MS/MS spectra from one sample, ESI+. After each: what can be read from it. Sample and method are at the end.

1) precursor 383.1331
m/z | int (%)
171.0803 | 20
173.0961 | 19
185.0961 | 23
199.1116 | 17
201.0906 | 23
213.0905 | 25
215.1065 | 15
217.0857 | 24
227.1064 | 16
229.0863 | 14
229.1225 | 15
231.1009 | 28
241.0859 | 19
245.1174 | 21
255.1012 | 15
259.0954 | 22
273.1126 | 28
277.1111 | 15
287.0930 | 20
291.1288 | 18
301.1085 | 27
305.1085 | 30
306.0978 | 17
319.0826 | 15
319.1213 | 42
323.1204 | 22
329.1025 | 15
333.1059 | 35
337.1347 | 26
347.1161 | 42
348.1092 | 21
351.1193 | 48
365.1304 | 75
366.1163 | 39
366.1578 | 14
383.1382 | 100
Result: Mass differences fit 3 H2O to 329.1025. Elutes at 3.3 min.

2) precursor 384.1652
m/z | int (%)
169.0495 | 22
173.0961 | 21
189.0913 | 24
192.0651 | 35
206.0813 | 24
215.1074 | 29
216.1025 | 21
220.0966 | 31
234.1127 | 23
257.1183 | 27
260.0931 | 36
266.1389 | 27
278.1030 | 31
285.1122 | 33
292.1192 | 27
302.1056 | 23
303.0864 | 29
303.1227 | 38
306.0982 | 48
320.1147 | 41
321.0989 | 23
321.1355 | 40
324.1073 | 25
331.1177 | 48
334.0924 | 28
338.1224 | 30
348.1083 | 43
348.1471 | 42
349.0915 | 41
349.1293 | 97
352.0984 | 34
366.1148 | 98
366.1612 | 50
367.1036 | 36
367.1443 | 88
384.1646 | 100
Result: Composition C18H26NO8+; not identified further. Elutes at 3.4 min.

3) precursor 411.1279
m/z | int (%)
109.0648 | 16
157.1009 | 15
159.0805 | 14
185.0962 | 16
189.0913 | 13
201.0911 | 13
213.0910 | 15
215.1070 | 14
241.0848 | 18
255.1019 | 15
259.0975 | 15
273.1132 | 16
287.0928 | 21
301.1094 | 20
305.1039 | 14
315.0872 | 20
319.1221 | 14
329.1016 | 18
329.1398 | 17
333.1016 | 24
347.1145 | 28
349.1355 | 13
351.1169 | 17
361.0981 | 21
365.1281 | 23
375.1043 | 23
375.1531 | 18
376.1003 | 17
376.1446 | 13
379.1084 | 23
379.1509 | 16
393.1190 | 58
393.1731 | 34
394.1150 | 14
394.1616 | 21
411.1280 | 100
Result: Likely formula C19H22O10 ([M+H]+, ion C19H23O10+). Elutes at 3.4 min.

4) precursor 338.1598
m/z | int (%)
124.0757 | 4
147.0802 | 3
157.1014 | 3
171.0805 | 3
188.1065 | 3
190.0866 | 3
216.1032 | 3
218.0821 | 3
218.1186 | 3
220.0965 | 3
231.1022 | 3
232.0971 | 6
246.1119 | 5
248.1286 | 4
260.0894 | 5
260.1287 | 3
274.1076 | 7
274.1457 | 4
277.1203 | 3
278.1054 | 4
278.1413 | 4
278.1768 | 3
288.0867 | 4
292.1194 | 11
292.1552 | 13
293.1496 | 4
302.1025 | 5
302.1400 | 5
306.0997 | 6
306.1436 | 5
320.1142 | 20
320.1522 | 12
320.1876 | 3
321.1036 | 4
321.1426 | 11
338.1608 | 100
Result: Tentative composition C17H24NO6+. A better scan would help confirm this. Elutes at 3.4 min.

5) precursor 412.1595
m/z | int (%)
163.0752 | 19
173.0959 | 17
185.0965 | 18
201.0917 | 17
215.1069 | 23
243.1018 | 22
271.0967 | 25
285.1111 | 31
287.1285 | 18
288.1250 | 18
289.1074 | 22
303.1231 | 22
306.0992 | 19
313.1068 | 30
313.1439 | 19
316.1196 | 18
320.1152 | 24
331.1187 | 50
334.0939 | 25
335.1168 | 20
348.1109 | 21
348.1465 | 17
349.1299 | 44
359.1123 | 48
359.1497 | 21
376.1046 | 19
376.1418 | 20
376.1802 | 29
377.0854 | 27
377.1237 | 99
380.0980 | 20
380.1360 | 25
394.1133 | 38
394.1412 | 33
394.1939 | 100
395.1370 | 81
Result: Composition C19H26NO9+; not identified further. A better scan would help confirm this. Elutes at 3.4 min.

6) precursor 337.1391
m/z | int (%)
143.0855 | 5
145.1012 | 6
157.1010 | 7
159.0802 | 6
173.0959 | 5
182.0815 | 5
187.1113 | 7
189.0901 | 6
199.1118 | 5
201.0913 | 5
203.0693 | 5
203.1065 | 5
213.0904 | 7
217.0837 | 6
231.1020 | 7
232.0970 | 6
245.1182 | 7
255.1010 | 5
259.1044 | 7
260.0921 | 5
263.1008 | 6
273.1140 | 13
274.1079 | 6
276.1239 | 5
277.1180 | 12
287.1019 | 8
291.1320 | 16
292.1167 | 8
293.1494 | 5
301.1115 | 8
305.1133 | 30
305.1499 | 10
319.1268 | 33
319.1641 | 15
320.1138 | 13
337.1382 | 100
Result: Composition C16H21N2O6+; not identified further. Confidence 0.95. Elutes at 3.4 min.
Peaks: 337.1382 = C16H21N2O6+ (precursor); 320.1138 = C16H18NO6+; 305.1133 = C15H17N2O5+; 293.1494 = C15H21N2O4+; 287.1019 = C15H15N2O4+; 277.1180 = C14H17N2O4+; 276.1239 = C15H18NO4+; 274.1079 = C15H16NO4+; 260.0921 = C14H14NO4+; 259.1044 = C11H17NO6+•; 232.0970 = C13H14NO3+; 231.1020 = C14H15O3+; 213.0904 = C14H13O2+; 203.1065 = C13H15O2+; 203.0693 = C12H11O3+; 201.0913 = C13H13O2+; 199.1118 = C14H15O+; 189.0901 = C12H13O2+; 187.1113 = C13H15O+; 182.0815 = C9H12NO3+; 173.0959 = C12H13O+; 159.0802 = C11H11O+; 157.1010 = C12H13+; 145.1012 = C11H13+; 143.0855 = C11H11+

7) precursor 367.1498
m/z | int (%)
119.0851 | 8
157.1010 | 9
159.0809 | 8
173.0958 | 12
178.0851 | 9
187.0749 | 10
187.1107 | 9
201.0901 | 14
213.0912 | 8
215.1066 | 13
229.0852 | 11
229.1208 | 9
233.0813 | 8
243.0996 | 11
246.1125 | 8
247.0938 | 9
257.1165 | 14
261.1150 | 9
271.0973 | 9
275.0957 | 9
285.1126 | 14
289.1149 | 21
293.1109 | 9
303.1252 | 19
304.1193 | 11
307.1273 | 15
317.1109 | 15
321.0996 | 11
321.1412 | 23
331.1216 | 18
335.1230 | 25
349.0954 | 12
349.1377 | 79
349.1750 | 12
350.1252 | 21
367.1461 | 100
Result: Mass differences fit CH4O to 335.1230. Fragments with one fitting formula: 157.1010 C12H13+, 119.0851 C9H11+. Elutes at 3.4 min.

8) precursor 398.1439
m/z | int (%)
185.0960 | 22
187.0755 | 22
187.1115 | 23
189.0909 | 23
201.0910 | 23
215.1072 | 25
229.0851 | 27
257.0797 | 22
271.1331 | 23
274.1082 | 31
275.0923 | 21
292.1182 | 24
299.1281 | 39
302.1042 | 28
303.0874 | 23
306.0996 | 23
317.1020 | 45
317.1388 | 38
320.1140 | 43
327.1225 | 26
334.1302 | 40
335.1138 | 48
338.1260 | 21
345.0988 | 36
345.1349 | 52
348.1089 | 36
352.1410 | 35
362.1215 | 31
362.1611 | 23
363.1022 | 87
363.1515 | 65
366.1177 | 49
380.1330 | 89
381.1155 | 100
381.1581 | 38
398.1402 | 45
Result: Tentative composition C18H24NO9+. Elutes at 3.5 min.

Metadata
Source given for the study: environmental samples
MS platform: Q Exactive
Extract: solid phase extraction (PPL), methanol
Method: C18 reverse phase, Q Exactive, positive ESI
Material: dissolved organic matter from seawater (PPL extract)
Dataset: Lab ETNP 2017 and 2018
